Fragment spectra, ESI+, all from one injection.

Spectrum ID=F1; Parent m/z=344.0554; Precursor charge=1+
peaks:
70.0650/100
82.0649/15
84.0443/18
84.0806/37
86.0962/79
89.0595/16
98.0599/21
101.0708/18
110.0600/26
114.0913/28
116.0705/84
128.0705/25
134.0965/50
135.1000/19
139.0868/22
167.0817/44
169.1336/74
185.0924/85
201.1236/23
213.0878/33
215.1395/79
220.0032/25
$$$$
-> Low-mass fragments fit 167.0817 C8H11N2O2+, 139.0868 C7H11N2O+, 134.0965 C9H12N+, 128.0705 C6H10NO2+, 116.0705 C5H10NO2+, 114.0913 C6H12NO+, 110.0600 C6H8NO+, 101.0708 C4H9N2O+, 98.0599 C5H8NO+, 89.0595 C4H9O2+, 86.0962 C5H12N+, 84.0806 C5H10N+, 84.0443 C4H6NO+, 82.0649 C5H8N+, 70.0650 C4H8N+. Often a marker: 89.0595 (polyethylene glycol unit), 86.0962 (leucine or isoleucine immonium), 84.0806 (lysine or pipecolate immonium); isomers are possible. Ranked ion formulas (unconfirmed): C12H14N3O7S+ 0.25. It comes off at 175 s.

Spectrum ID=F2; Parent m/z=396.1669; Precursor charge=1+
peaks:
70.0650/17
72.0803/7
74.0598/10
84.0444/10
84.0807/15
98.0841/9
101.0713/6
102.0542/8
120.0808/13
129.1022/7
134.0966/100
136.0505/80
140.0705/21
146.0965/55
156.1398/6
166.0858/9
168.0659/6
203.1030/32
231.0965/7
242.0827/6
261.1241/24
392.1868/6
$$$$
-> Ion C20H22N5O4+, likely [M+H]+ of C20H21N5O4; structure open. It comes off at 176 s.
Peaks: 70.0650 C4H8N+ | 72.0803 C4H10N+ | 74.0598 C3H8NO+ | 84.0444 C4H6NO+ | 84.0807 C5H10N+ | 101.0713 C4H9N2O+ | 102.0542 C4H8NO2+ | 120.0808 C8H10N+ | 129.1022 C6H13N2O+ | 134.0966 C9H12N+ | 136.0505 C6H6N3O+ | 140.0705 C7H10NO2+ | 146.0965 C10H12N+ | 166.0858 C9H12NO2+ | 168.0659 C8H10NO3+ | 203.1030 C8H15N2O4+ | 261.1241 C14H17N2O3+

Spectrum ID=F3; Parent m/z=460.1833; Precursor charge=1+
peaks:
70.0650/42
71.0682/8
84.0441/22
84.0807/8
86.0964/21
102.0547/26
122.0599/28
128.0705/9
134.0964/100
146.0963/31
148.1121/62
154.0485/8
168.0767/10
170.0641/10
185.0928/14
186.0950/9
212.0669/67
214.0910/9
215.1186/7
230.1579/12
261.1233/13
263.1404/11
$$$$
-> Low-mass fragments fit 168.0767 C7H10N3O2+, 148.1121 C10H14N+, 146.0963 C10H12N+, 134.0964 C9H12N+, 128.0705 C6H10NO2+, 122.0599 C7H8NO+, 102.0547 C4H8NO2+, 86.0964 C5H12N+, 84.0807 C5H10N+, 84.0441 C4H6NO+, 70.0650 C4H8N+. Often a marker: 86.0964 (leucine or isoleucine immonium), 84.0441 (glutamate or glutamine fragment), 70.0650 (proline immonium); isomers are possible. It comes off at 176 s.

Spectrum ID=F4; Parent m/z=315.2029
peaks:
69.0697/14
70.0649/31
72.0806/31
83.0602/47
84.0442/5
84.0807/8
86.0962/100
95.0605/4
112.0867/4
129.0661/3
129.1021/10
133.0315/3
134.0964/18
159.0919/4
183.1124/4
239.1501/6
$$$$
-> Tentative composition C14H27N4O4+. It comes off at 176 s.
Peaks: 69.0697 C5H9+ | 70.0649 C4H8N+ | 72.0806 C4H10N+ | 83.0602 C4H7N2+ | 84.0442 C4H6NO+ | 84.0807 C5H10N+ | 86.0962 C5H12N+ | 112.0867 C5H10N3+ | 129.1021 C6H13N2O+ | 134.0964 C9H12N+ | 159.0919 C10H11N2+ | 183.1124 C9H15N2O2+ | 239.1501 C11H19N4O2+ (loss of C3H8O2)

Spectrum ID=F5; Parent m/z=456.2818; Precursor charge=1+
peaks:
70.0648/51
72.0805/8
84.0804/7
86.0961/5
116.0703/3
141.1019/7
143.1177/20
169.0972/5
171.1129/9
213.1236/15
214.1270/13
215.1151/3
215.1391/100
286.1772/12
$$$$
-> [M+H]+ of C21H37N5O6; a weak lead is CC(N)C(=O)NC(C)C(=O)N1CCCC1C(=O)NC(C(=O)NC(C(=O)O)C(C)C)C(C)C or something close to it. Likely class: Polypeptides. It comes off at 176 s.
Peaks: 70.0648 C4H8N+ | 72.0805 C4H10N+ | 84.0804 C5H10N+ | 86.0961 C5H12N+ | 141.1019 C7H13N2O+ | 143.1177 C7H15N2O+ | 169.0972 C8H13N2O2+ | 171.1129 C8H15N2O2+ | 213.1236 C10H17N2O3+ | 215.1391 C10H19N2O3+

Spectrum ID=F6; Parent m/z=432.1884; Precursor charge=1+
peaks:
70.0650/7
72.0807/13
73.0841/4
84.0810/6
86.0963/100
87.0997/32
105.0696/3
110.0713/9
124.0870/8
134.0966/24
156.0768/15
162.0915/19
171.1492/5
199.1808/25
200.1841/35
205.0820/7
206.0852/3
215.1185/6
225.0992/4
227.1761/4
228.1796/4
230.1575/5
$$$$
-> Ion C20H26N5O6+, likely [M+H]+ of C20H25N5O6; structure open. A better scan would help confirm this. It comes off at 177 s.
Peaks: 70.0650 C4H8N+ | 72.0807 C4H10N+ | 84.0810 C5H10N+ | 86.0963 C5H12N+ | 110.0713 C5H8N3+ | 124.0870 C6H10N3+ | 134.0966 C9H12N+ | 156.0768 C6H10N3O2+ | 162.0915 C10H12NO+ | 171.1492 C9H19N2O+ | 205.0820 C7H13N2O5+ | 215.1185 C13H15N2O+

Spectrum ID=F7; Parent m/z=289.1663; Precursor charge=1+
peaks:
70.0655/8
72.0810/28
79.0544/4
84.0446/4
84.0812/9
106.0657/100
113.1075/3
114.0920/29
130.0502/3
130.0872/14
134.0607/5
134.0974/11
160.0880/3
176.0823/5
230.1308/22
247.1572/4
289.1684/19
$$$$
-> Low-mass fragments fit 84.0812 C5H10N+, 72.0810 C4H10N+, 70.0655 C4H8N+. It comes off at 178 s.

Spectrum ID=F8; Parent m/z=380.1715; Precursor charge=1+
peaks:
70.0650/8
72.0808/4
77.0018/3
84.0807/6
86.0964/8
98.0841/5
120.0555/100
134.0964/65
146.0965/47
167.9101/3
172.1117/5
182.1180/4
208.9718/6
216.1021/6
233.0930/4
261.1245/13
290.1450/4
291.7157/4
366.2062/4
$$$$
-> Tentative composition C20H22N5O3+. Another ion of the same compound would help confirm this. It comes off at 181 s.
Peaks: 70.0650 C4H8N+ | 72.0808 C4H10N+ | 84.0807 C5H10N+ | 86.0964 C5H12N+ | 120.0555 C6H6N3+ | 134.0964 C9H12N+ | 146.0965 C10H12N+ | 172.1117 C12H14N+ | 216.1021 C13H14NO2+

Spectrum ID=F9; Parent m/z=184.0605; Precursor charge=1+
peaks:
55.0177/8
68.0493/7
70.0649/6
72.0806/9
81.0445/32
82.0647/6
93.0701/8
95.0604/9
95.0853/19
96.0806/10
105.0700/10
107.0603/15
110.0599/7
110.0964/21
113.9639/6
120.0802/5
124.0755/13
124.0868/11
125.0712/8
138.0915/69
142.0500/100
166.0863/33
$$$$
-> Ion C8H10NO4+, likely [M+H]+ of C8H9NO4; structure open. Some main peaks are unassigned, so the spectrum may be mixed. It comes off at 181 s.

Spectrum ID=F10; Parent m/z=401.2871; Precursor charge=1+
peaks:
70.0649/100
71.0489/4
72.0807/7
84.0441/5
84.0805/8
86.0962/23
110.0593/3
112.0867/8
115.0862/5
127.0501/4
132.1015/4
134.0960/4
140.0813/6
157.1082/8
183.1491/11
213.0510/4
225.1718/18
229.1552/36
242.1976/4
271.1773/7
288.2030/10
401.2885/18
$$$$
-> [M+H]+ of C18H36N6O4; a weak lead is Arg-Ile-Ile, CCC(C)C(NC(=O)C(NC(=O)C(N)CCCN=C(N)N)C(C)CC)C(=O)O or something close to it. Likely class: Polypeptides. It comes off at 181 s.
Peaks: 70.0649 C4H8N+ | 72.0807 C4H10N+ | 84.0441 C4H6NO+ | 84.0805 C5H10N+ | 86.0962 C5H12N+ | 112.0867 C5H10N3+ | 115.0862 C5H11N2O+ | 134.0960 C9H12N+ | 140.0813 C6H10N3O+ | 157.1082 C6H13N4O+ | 183.1491 C10H19N2O+ | 229.1552 C11H21N2O3+ | 288.2030 C12H26N5O3+ | 401.2885 C18H37N6O4+ (precursor)
Possible structures for C18H36N6O4 [M+H]+ (probability): Arg-Ile-Ile, CCC(C)C(NC(=O)C(NC(=O)C(N)CCCN=C(N)N)C(C)CC)C(=O)O 12% | Arg-Leu-Ile, CCC(C)C(NC(=O)C(CC(C)C)NC(=O)C(N)CCCN=C(N)N)C(=O)O 5% | Arg-Leu-Leu, CC(C)CC(NC(=O)C(CC(C)C)NC(=O)C(N)CCCN=C(N)N)C(=O)O 4% | Arg-Ile-Leu, CCC(C)C(NC(=O)C(N)CCCN=C(N)N)C(=O)NC(CC(C)C)C(=O)O 4% | other 75%

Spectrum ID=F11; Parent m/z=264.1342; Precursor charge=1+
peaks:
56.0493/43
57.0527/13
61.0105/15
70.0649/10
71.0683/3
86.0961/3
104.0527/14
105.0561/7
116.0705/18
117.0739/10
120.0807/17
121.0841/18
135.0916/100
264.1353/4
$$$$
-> Precursor loses C5H7NO3 to 135.0916. Ranked ion formulas (unconfirmed): C13H18N3O3+ 0.82. Assuming C13H18N3O3+: main product ions: 135.0916 C8H11N2+, 120.0807 C8H10N+, 116.0705 C5H10NO2+, 70.0649 C4H8N+, 56.0493 C3H6N+. It comes off at 182 s.

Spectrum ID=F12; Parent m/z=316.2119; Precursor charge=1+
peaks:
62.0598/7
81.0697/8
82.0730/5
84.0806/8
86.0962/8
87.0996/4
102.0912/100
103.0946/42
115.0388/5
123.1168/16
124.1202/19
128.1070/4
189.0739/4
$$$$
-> Ion C16H30NO5+, likely [M+H]+ of C16H29NO5; structure open. It comes off at 185 s.
Peaks: 62.0598 C2H8NO+ | 81.0697 C6H9+ | 84.0806 C5H10N+ | 86.0962 C5H12N+ | 102.0912 C5H12NO+ | 115.0388 C5H7O3+ | 123.1168 C9H15+
Possible structures for C16H29NO5 [M+H]+ (probability): COC(=O)CCC(=O)OCCN1C(C)(C)CC(O)CC1(C)C 11% | CC1(C)CC(OC(=O)CCCC(=O)O)CC(C)(C)N1CCO (in silico) 3% | COC(=O)CCC(=O)OC1CC(C)(C)N(CCO)C(C)(C)C1 (in silico) 3% | other 83%

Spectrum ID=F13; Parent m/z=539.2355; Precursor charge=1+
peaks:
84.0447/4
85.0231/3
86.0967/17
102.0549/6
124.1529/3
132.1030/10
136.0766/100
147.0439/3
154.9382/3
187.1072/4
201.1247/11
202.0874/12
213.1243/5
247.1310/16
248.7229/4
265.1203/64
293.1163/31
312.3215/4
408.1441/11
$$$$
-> Ion C24H35N4O10+, likely [M+H]+ of C24H34N4O10; structure open. Likely class: Polypeptides. It comes off at 190 s.
Peaks: 84.0447 C4H6NO+ | 86.0967 C5H12N+ | 102.0549 C4H8NO2+ | 247.1310 C13H17N3O2+• | 265.1203 C16H15N3O+• | 293.1163 C19H17O3+ | 408.1441 C23H22NO6+
Possible structures for C24H34N4O10 [M+H]+ (probability): CCC(C)C(NC(=O)C(CC(=O)O)NC(=O)C(CCC(=O)O)NC(=O)C(N)Cc1ccc(O)cc1)C(=O)O (in silico) 7% | CC(C)CC(NC(=O)C(CC(=O)O)NC(=O)C(CCC(=O)O)NC(=O)C(N)Cc1ccc(O)cc1)C(=O)O (in silico) 3% | other 90%

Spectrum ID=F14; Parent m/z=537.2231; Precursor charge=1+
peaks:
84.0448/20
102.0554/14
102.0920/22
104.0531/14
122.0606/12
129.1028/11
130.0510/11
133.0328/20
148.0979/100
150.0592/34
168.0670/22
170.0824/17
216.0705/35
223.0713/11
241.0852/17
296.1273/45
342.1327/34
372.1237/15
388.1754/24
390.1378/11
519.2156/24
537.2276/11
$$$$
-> Low-mass fragments fit 102.0554 C4H8NO2+, 84.0448 C4H6NO+. Often a marker: 84.0448 (glutamate or glutamine fragment); isomers are possible. It comes off at 193 s.

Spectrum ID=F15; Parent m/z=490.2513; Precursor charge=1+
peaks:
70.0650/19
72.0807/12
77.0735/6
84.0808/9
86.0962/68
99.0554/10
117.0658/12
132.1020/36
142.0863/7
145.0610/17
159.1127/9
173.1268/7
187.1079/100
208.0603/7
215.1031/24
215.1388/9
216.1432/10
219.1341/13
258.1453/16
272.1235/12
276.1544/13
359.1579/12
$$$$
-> Tentative composition C20H36N5O9+. Another ion of the same compound would help confirm this. It comes off at 194 s.
Peaks: 70.0650 C4H8N+ | 72.0807 C4H10N+ | 84.0808 C5H10N+ | 86.0962 C5H12N+ | 99.0554 C4H7N2O+ | 117.0658 C4H9N2O2+ | 132.1020 C6H14NO2+ | 142.0863 C7H12NO2+ | 145.0610 C5H9N2O3+ | 159.1127 C7H15N2O2+ | 187.1079 C8H15N2O3+ | 208.0603 C10H10NO4+ | 215.1031 C9H15N2O4+ | 215.1388 C10H19N2O3+ | 219.1341 C9H19N2O4+ | 258.1453 C11H20N3O4+ | 272.1235 C11H18N3O5+ | 276.1544 C11H22N3O5+

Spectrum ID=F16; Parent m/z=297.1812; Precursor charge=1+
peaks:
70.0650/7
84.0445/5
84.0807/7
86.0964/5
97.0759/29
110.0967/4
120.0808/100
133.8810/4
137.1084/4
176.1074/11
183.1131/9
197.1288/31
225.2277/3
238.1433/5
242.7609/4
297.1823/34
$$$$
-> Tentative composition C15H25N2O4+. Another ion of the same compound would help confirm this. It comes off at 195 s.
Peaks: 70.0650 C4H8N+ | 84.0445 C4H6NO+ | 84.0807 C5H10N+ | 86.0964 C5H12N+ | 97.0759 C5H9N2+ | 110.0967 C7H12N+ | 120.0808 C8H10N+ | 176.1074 C11H14NO+ | 183.1131 C9H15N2O2+ | 197.1288 C10H17N2O2+ | 238.1433 C13H20NO3+ (loss of C2H5NO) | 297.1823 C15H25N2O4+ (precursor)

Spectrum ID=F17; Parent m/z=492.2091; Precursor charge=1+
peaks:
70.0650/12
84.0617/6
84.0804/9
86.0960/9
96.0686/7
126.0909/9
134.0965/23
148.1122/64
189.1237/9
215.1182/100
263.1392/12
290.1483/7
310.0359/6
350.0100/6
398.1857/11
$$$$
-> Low-mass fragments fit 148.1122 C10H14N+, 134.0965 C9H12N+, 126.0909 C7H12NO+, 86.0960 C5H12N+, 84.0804 C5H10N+, 70.0650 C4H8N+. It comes off at 197 s.

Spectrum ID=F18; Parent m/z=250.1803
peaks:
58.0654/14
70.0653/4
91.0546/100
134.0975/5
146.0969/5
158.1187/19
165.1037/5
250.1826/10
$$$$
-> Ion C15H24NO2+, likely [M]+ of C15H24NO2; structure open. Likely class: Benzene and substituted derivatives. It comes off at 197 s.
Peaks: 58.0654 C3H8N+ | 91.0546 C7H7+ | 146.0969 C10H12N+ | 250.1826 C15H24NO2+ (precursor)
Possible structures for C15H24NO2 [M]+ (probability): C[N+](C)(CCCCCC(=O)O)Cc1ccccc1 (in silico) 23% | other 77%

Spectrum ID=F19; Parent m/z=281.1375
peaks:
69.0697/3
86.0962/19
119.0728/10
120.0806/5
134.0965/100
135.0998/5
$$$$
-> Low-mass fragments fit 134.0965 C9H12N+, 120.0806 C8H10N+, 86.0962 C5H12N+. Often a marker: 86.0962 (leucine or isoleucine immonium); isomers are possible. It comes off at 198 s.

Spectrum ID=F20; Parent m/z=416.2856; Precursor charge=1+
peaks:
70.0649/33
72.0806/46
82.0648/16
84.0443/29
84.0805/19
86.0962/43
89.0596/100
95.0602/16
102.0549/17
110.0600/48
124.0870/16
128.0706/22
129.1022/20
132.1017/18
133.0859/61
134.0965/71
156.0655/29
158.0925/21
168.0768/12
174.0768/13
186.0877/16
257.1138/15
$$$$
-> Tentative composition C18H42NO9+. Likely class: Organooxygen compounds. A better scan would help confirm this. It comes off at 198 s.
Peaks: 89.0596 C4H9O2+ | 133.0859 C6H13O3+ | 156.0655 C7H10NO3+ | 174.0768 C7H12NO4+

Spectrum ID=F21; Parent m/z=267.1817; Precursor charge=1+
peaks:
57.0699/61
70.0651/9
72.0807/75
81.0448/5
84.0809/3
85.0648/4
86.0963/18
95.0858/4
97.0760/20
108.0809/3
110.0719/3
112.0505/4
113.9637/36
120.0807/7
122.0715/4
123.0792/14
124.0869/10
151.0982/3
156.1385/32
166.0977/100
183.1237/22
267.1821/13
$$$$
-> Tentative composition C13H23N4O2+. It comes off at 198 s.
Peaks: 57.0699 C4H9+ | 70.0651 C4H8N+ | 72.0807 C4H10N+ | 81.0448 C4H5N2+ | 86.0963 C5H12N+ | 95.0858 C7H11+ | 97.0760 C5H9N2+ | 120.0807 C8H10N+ | 122.0715 C6H8N3+ | 123.0792 C6H9N3+• | 124.0869 C6H10N3+ | 156.1385 C9H18NO+ | 166.0977 C8H12N3O+ | 183.1237 C8H15N4O+ (loss of C5H8O) | 267.1821 C13H23N4O2+ (precursor)

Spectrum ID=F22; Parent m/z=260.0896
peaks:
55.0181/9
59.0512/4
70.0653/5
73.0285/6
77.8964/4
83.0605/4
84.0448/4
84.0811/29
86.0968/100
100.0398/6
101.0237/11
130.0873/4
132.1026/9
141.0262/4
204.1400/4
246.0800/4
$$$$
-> Ranked ion formulas (unconfirmed): C7H19NO7P+ 0.77; C12H15NNaO4+ 0.10. Assuming C7H19NO7P+: peaks explained: 132.1026 C6H14NO2+, 101.0237 C4H5O3+, 100.0398 C4H6NO2+, 86.0968 C5H12N+, 84.0811 C5H10N+, 84.0448 C4H6NO+, 73.0285 C3H5O2+, 70.0653 C4H8N+, 55.0181 C3H3O+. It comes off at 200 s.

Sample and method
Source: Amycolatopsis japonicum
Mass spectrometer: Orbitrap ID-X
Preparation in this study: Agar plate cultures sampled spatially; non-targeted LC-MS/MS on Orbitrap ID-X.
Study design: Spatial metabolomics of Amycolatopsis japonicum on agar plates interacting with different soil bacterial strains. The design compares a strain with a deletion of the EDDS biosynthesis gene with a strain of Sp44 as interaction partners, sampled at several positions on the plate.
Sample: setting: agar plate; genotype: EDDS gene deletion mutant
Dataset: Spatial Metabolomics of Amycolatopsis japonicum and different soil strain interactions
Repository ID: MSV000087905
